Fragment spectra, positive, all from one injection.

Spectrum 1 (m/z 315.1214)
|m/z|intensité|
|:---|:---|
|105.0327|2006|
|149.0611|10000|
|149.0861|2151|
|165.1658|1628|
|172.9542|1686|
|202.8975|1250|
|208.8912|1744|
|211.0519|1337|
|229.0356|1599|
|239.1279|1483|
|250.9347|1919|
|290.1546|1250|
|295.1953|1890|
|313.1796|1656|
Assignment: Best ion formula, uncertain: C18H19O5+. A better scan would help confirm this. Some main peaks are unassigned, so the spectrum may be mixed. Retention time: 5.2 min.

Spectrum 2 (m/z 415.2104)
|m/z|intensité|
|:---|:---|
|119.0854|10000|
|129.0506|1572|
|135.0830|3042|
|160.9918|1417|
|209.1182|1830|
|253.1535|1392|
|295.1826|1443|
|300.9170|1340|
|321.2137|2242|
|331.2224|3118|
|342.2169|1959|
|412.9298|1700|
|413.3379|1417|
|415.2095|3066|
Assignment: Main product ions: 331.2224 C19H32NaO3+, 209.1182 C12H17O3+, 119.0854 C9H11+. Best ion formula, uncertain: C22H32NaO6+. Some main peaks are unassigned, so the spectrum may be mixed. Retention time: 5.3 min.

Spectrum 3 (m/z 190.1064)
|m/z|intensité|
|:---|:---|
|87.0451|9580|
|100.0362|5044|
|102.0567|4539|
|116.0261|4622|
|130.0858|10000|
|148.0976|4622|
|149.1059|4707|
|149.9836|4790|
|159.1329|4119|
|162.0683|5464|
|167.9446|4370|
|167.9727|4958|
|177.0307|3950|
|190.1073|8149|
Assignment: Best ion formula, uncertain: C8H16NO4+. A better scan would help confirm this. Some main peaks are unassigned, so the spectrum may be mixed. Retention time: 5.5 min.

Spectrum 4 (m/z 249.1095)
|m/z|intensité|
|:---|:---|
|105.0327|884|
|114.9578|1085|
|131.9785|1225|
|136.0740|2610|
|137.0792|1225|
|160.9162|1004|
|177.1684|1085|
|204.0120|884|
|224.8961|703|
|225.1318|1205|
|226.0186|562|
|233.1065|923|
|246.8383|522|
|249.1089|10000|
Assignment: Best ion formula, uncertain: C12H18NaO4+. A better scan would help confirm this. Retention time: 5.2 min.

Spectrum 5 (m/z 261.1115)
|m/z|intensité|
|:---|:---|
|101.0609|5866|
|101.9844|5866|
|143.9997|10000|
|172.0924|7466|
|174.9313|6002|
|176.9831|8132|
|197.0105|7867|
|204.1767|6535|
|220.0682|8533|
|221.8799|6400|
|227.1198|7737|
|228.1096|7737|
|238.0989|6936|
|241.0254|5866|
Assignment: Best ion formula, uncertain: C13H18NaO4+. Another ion of the same compound would help confirm this. Some main peaks are unassigned, so the spectrum may be mixed. Retention time: 5.4 min.

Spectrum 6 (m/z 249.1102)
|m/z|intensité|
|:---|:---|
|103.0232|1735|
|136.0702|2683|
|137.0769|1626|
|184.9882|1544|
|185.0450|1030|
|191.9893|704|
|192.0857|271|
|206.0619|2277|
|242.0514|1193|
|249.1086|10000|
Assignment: Best ion formula, uncertain: C12H18NaO4+. A better scan would help confirm this. Retention time: 5.3 min.

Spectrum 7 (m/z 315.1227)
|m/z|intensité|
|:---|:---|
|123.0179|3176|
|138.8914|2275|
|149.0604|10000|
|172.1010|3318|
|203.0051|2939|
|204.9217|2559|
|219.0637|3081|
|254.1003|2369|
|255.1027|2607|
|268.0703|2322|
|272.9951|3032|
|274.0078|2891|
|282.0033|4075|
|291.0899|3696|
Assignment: Best ion formula, uncertain: C18H19O5+. A better scan would help confirm this. Some main peaks are unassigned, so the spectrum may be mixed. Retention time: 5.4 min.

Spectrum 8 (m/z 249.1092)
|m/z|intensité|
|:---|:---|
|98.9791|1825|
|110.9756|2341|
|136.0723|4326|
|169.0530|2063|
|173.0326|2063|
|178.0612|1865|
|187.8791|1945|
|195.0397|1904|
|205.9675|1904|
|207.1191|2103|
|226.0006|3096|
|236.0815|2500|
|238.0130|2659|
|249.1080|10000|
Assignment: Best ion formula, uncertain: C12H18NaO4+. A better scan would help confirm this. Some main peaks are unassigned, so the spectrum may be mixed. Retention time: 5.3 min.

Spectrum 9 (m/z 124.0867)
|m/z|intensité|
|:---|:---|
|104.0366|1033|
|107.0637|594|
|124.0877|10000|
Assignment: Best ion formula, uncertain: C6H10N3+. A better scan would help confirm this. Retention time: 5.3 min.

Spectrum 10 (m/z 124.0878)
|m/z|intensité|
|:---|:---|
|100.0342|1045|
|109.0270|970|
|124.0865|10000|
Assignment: Best ion formula, uncertain: C6H10N3+. A better scan would help confirm this. Retention time: 5.3 min.

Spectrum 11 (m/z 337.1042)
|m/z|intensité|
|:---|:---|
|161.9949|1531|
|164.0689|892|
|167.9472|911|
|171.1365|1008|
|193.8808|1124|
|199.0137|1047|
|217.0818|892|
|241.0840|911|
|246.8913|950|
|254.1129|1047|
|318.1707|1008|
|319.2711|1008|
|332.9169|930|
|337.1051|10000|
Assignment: Ion formula C18H18NaO5+; adduct and structure open. Another ion of the same compound would help confirm this. Retention time: 5.4 min.

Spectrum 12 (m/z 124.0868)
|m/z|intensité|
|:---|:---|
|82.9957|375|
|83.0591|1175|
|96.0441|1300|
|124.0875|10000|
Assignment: Best ion formula, uncertain: C6H10N3+. A better scan would help confirm this. Retention time: 5.4 min.

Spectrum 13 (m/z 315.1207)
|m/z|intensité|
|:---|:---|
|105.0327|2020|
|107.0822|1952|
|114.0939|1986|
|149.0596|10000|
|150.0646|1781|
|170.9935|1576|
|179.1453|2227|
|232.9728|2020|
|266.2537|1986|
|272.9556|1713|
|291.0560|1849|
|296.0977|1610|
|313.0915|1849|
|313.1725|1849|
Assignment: Best ion formula, uncertain: C18H19O5+. A better scan would help confirm this. Some main peaks are unassigned, so the spectrum may be mixed. Retention time: 5.4 min.

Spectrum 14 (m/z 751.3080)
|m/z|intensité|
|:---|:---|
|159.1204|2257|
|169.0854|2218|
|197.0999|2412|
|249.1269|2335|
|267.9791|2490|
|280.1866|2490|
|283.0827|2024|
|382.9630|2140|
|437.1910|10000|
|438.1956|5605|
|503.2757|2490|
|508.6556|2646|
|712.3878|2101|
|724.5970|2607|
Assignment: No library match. Tentative formulas, best first: C40H51N2O8S2+ (68% of fragment height). Retention time: 5.4 min.

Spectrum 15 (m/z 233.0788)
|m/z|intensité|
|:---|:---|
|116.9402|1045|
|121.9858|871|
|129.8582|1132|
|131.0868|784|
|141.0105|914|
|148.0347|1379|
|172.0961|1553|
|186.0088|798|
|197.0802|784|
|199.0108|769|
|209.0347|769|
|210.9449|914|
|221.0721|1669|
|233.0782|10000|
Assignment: Best ion formula, uncertain: C11H14NaO4+. Another ion of the same compound would help confirm this. Retention time: 5.5 min.

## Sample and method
Sample origin: Homo sapiens
MS platform: maXis (Bruker Daltonics maXis series)
Preparation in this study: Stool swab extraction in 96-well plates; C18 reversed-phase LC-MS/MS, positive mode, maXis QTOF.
Sample metadata: material: human stool
Project: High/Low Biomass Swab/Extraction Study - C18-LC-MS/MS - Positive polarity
Keywords: HighBiomass, LowBiomass
